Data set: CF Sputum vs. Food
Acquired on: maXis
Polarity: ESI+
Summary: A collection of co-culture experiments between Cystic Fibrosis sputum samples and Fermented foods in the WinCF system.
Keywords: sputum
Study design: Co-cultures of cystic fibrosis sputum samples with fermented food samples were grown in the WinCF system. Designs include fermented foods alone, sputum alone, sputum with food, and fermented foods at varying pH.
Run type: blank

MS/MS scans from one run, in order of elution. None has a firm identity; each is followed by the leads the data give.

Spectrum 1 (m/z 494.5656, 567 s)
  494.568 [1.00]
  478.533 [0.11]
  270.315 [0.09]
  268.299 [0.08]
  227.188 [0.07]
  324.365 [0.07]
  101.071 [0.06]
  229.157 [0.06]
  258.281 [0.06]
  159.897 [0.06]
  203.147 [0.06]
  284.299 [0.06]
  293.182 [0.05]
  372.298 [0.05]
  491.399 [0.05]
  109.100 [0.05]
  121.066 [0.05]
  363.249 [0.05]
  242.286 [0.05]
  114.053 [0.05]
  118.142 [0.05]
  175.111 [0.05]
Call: The ion is C34H72N+.

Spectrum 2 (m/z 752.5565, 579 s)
  184.073 [1.00]
  361.274 [0.27] (C23H37O3+)
  709.382 [0.21]
  573.483 [0.20]
  146.983 [0.17]
  710.387 [0.15]
  362.276 [0.13]
  711.381 [0.13]
  697.474 [0.13]
  392.292 [0.13] (C20H43NO4P+)
  694.517 [0.11] (C40H73NO6P+)
  185.077 [0.10]
  364.296 [0.10]
  712.372 [0.09]
  611.533 [0.09]
  752.548 [0.08]
  551.502 [0.07] (C35H67O4+)
  307.300 [0.07] (C21H39O+)
  748.626 [0.07]
  267.270 [0.07]
  363.297 [0.07]
  101.093 [0.06]
Call: Best ion formula, uncertain: C43H79NO7P+. Likely class: Glycerophospholipids. (p = 0.58)

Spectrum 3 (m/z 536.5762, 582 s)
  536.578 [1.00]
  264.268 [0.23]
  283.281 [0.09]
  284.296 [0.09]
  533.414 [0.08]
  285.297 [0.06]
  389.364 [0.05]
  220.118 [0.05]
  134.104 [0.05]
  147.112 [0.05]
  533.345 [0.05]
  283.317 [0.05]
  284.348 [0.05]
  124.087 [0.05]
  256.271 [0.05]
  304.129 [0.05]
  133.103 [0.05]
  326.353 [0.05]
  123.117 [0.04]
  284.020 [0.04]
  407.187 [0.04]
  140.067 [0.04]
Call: Best ion formula, uncertain: C36H74NO+.

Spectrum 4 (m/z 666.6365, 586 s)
  264.268 [1.00] (C18H34N+)
  252.270 [0.35] (C17H34N+)
  265.271 [0.33]
  282.279 [0.16] (C18H36NO+)
  618.619 [0.15] (C41H80NO2+)
  253.270 [0.14]
  630.622 [0.14] (C42H80NO2+)
  631.616 [0.13]
  648.623 [0.12]
  384.386 [0.11]
  311.296 [0.11] (C20H39O2+)
  204.088 [0.10]
  283.262 [0.10]
  346.159 [0.09]
  649.659 [0.08]
  119.086 [0.08] (C9H11+)
  283.285 [0.08]
  197.095 [0.07]
  663.618 [0.07]
  548.341 [0.07]
  205.143 [0.07] (C10H21O4+)
  663.451 [0.07]
Call: A weak lead: Cer 42:1;O3, C42H83NO4, [M+H]+. (p = 0.65)

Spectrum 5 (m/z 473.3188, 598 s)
  361.193 [1.00] (C21H30O3P+)
  305.131 [0.72] (C17H22O3P+)
  249.069 [0.51]
  417.256 [0.26] (C25H38O3P+)
  362.227 [0.21]
  173.038 [0.18]
  362.196 [0.16]
  150.095 [0.15]
  125.062 [0.14]
  153.055 [0.13]
  122.070 [0.12]
  306.133 [0.11]
  155.114 [0.10]
  97.065 [0.10]
  133.082 [0.10]
  418.257 [0.10]
  105.075 [0.10]
  161.136 [0.10]
  176.785 [0.10]
  109.065 [0.09]
  113.875 [0.09]
  181.057 [0.09]
Call: Ion C29H46O3P+, likely [M+H]+ of C29H45O3P; structure open. Likely class: Benzene and substituted derivatives. This scan alone may not settle the call. (p = 0.88).
Chance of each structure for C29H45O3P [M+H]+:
CC(C)(C)c1ccc(OP(C)(=O)Oc2ccc(C(C)(C)C)cc2C(C)(C)C)c(C(C)(C)C)c1, p=22%
bis(2,4-ditert-butylphenyl) methyl phosphite, COP(Oc1ccc(C(C)(C)C)cc1C(C)(C)C)Oc1ccc(C(C)(C)C)cc1C(C)(C)C, p=12%
Cc1cc(C(C)(C)C)c(OP(O)Oc2ccc(C(C)(C)C)cc2C(C)(C)C)c(C(C)(C)C)c1, p=10%
other, p=56%

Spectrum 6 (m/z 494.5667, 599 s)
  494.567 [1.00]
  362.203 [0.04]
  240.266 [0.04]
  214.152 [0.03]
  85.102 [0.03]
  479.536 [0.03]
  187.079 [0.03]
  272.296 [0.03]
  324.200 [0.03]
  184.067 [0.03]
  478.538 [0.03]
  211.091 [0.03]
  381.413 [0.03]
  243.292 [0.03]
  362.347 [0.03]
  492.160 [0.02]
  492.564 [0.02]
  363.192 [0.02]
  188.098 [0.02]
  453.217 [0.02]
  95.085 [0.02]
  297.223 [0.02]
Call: Best ion formula, uncertain: C34H72N+. This scan alone may not settle the call.

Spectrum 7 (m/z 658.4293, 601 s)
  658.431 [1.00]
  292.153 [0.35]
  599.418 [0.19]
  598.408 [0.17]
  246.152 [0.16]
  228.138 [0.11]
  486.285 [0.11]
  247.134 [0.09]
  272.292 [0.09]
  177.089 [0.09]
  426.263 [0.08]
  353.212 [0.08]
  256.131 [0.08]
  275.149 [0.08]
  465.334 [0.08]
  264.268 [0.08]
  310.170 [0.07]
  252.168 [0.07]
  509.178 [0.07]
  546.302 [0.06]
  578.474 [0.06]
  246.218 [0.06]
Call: Losses from the precursor: C2H4O2 to 598.408, SO3 to 578.474.

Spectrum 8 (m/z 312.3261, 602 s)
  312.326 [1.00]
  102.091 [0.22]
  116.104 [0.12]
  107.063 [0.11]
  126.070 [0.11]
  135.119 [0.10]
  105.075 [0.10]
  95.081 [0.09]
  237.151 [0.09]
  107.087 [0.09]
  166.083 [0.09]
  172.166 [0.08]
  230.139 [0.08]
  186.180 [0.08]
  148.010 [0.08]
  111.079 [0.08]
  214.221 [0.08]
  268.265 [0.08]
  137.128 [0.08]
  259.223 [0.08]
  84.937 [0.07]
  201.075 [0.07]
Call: Best ion formula, uncertain: C20H42NO+. This scan alone may not settle the call.

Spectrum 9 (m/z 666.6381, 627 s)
  264.268 [1.00] (C18H34N+)
  252.268 [0.79] (C17H34N+)
  265.267 [0.50]
  282.280 [0.31] (C18H36NO+)
  630.613 [0.27]
  536.572 [0.22]
  251.093 [0.22]
  618.620 [0.22] (C41H80NO2+)
  311.294 [0.21] (C20H39O2+)
  262.255 [0.14]
  205.086 [0.13]
  250.143 [0.12]
  253.273 [0.11]
  648.674 [0.10]
  269.099 [0.10]
  619.616 [0.10]
  643.586 [0.09]
  280.267 [0.09]
  219.216 [0.09]
  121.962 [0.09]
  309.143 [0.09]
  134.098 [0.08]
Call: Probably Cer 42:1;O3, C42H83NO4, as [M+H]+. (p = 0.75)

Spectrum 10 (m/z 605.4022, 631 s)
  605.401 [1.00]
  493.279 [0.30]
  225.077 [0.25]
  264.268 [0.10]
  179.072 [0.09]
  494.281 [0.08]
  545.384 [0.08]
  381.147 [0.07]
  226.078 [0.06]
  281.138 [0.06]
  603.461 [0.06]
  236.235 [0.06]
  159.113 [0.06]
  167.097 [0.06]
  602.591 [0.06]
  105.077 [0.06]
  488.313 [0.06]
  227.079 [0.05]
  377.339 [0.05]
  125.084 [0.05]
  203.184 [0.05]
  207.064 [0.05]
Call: Best ion formula, uncertain: C33H58NaO8+. Another ion of the same compound would help confirm this.

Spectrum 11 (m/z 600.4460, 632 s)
  225.076 [1.00] (C11H13O5+)
  226.079 [0.25]
  207.065 [0.22] (C11H11O4+)
  179.071 [0.19] (C10H11O3+)
  281.139 [0.14] (C15H21O5+)
  166.100 [0.11]
  197.080 [0.11]
  125.070 [0.10]
  189.057 [0.09]
  151.073 [0.09]
  480.512 [0.09]
  164.180 [0.08]
  597.604 [0.08]
  411.273 [0.08]
  598.549 [0.07]
  177.115 [0.07]
  192.102 [0.06] (C11H14NO2+)
  555.286 [0.06]
  162.134 [0.06]
  481.528 [0.06]
  150.137 [0.06]
  198.083 [0.06]
Call: Ion C33H62NO8+, likely [M+NH4]+ of C33H58O8; structure open. This scan alone may not settle the call. (p = 0.75)

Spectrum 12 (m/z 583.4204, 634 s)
  225.077 [1.00] (C11H13O5+)
  207.065 [0.35] (C11H11O4+)
  179.070 [0.35] (C10H11O3+)
  536.570 [0.25]
  151.077 [0.18]
  189.053 [0.17]
  161.064 [0.15]
  537.571 [0.15]
  226.075 [0.13]
  539.427 [0.13]
  581.440 [0.13]
  133.068 [0.11]
  144.073 [0.10]
  136.846 [0.09]
  101.072 [0.09]
  166.086 [0.09]
  197.076 [0.09]
  298.315 [0.09]
  169.125 [0.09]
  259.134 [0.09] (C16H19O3+)
  297.338 [0.09]
  461.428 [0.09]
Call: Best ion formula, uncertain: C33H59O8+. Another ion of the same compound would help confirm this. (p = 0.61)

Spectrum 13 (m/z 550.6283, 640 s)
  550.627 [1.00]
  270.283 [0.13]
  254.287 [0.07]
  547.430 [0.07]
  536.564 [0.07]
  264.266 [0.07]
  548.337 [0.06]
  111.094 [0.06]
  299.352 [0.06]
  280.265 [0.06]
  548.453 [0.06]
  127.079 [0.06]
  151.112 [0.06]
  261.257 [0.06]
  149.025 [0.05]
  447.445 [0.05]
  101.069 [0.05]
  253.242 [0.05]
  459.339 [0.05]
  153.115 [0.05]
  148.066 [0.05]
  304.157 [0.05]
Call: Best ion formula, uncertain: C38H80N+.

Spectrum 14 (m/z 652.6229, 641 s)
  264.268 [1.00] (C18H34N+)
  282.279 [0.39] (C18H36NO+)
  265.271 [0.20]
  252.269 [0.19] (C17H34N+)
  253.269 [0.12]
  632.634 [0.11]
  536.582 [0.09]
  635.610 [0.08]
  604.601 [0.07] (C40H78NO2+)
  616.601 [0.06] (C41H78NO2+)
  634.616 [0.06] (C41H80NO3+)
  283.282 [0.05]
  109.103 [0.05]
  537.585 [0.05]
  492.551 [0.05] (C34H70N+)
  84.043 [0.05]
  163.147 [0.05] (C12H19+)
  292.303 [0.04]
  649.460 [0.04]
  95.083 [0.04]
  493.354 [0.04]
  574.574 [0.04]
Call: Ion C41H82NO4+, likely [M+H]+ of C41H81NO4; structure open. Likely class: Sphingolipids. (p = 0.96)

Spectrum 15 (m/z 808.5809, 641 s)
  184.073 [1.00]
  808.575 [0.31] (C44H84NNaO8P+ (precursor))
  749.505 [0.25]
  185.074 [0.20]
  750.517 [0.16] (C41H76NaO8P+•)
  625.510 [0.16]
  146.984 [0.15] (C4H4O4P+)
  86.097 [0.11] (C5H12N+)
  420.236 [0.09]
  751.519 [0.09]
  628.506 [0.09]
  626.519 [0.08]
  264.267 [0.08] (C16H35NNa+)
  101.071 [0.07]
  320.154 [0.07]
  628.543 [0.07]
  750.579 [0.07]
  282.280 [0.06] (C18H36NO+)
  226.178 [0.06] (C11H25NNaO2+)
  337.272 [0.06] (C19H38NaO3+)
  207.175 [0.06] (C14H23O+)
  361.268 [0.06]
Call: Best ion formula, uncertain: C44H84NNaO8P+. Likely class: Glycerophospholipids. (p = 0.58)

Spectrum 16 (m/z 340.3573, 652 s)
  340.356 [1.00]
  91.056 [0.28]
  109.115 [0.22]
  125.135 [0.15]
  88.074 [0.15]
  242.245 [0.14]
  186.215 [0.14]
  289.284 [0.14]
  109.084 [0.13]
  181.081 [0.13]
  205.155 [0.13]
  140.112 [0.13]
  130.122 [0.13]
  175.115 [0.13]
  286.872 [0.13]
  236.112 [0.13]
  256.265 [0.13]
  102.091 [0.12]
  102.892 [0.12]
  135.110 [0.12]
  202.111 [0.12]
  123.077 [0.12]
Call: Best ion formula, uncertain: C22H46NO+. This scan alone may not settle the call. Much of the strong signal is not assigned to this ion.

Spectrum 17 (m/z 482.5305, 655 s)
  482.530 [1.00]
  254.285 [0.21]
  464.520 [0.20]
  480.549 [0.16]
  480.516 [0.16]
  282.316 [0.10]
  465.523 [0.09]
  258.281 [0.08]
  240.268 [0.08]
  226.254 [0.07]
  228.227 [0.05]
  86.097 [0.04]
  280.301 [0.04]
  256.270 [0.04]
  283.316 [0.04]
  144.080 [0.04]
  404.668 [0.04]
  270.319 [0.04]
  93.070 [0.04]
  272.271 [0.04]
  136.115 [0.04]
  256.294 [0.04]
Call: The ion is C32H68NO+. This scan alone may not settle the call.

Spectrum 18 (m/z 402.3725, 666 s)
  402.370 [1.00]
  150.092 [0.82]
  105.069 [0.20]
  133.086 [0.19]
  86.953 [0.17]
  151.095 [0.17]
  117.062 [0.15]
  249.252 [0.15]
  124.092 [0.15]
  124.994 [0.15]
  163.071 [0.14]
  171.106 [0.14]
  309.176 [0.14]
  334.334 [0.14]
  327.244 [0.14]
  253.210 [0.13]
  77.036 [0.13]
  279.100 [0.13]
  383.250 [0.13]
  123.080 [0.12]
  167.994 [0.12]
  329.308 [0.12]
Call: Fragments with one fitting formula: 150.092 C9H12NO+, 133.086 C6H13O3+. Commonly read as 133.086 (polyethylene glycol unit), though other structures fit.

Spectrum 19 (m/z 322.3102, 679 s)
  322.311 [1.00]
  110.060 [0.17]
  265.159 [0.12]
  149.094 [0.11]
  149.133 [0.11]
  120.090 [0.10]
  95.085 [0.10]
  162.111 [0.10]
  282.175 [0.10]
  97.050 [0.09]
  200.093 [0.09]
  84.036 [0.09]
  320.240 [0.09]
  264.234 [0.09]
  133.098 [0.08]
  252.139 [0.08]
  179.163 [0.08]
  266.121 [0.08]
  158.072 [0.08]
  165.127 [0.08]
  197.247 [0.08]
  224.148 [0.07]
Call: Fragments with one fitting formula: 149.133 C11H17+, 95.085 C7H11+.

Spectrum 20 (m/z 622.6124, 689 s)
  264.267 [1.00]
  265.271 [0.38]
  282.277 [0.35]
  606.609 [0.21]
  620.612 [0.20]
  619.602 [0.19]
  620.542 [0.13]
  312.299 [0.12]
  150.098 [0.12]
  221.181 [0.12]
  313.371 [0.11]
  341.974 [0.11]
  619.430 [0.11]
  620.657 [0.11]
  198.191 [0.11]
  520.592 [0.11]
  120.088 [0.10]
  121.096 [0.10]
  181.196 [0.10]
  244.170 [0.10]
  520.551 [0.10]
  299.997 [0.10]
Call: Best ion formula, uncertain: C40H80NO3+. Much of the strong signal is not assigned to this ion.

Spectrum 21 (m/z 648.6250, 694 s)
  264.268 [1.00] (C18H34N+)
  265.271 [0.25]
  282.278 [0.20] (C18H36NO+)
  252.266 [0.18]
  630.621 [0.09] (C42H80NO2+)
  535.326 [0.07]
  229.068 [0.07]
  646.619 [0.05]
  536.324 [0.05]
  631.624 [0.04]
  266.274 [0.03]
  632.633 [0.03]
  283.279 [0.03]
  310.319 [0.03]
  253.270 [0.03]
  262.104 [0.02]
  132.102 [0.02]
  286.313 [0.02]
  431.310 [0.02]
  251.236 [0.02]
  123.112 [0.02]
  260.132 [0.02]
Call: A weak lead: Cer 42:2;O2, C42H81NO3, [M+H]+. (p = 0.59)

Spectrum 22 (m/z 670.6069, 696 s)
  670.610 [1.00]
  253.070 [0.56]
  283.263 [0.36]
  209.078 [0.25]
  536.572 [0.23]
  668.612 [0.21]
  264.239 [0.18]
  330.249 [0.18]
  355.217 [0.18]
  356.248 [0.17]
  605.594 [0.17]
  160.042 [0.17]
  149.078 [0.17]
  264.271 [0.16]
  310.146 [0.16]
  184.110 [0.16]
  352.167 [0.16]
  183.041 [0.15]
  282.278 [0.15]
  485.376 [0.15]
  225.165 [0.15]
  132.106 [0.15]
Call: Best ion formula, uncertain: C42H81NNaO3+. Another ion of the same compound would help confirm this.
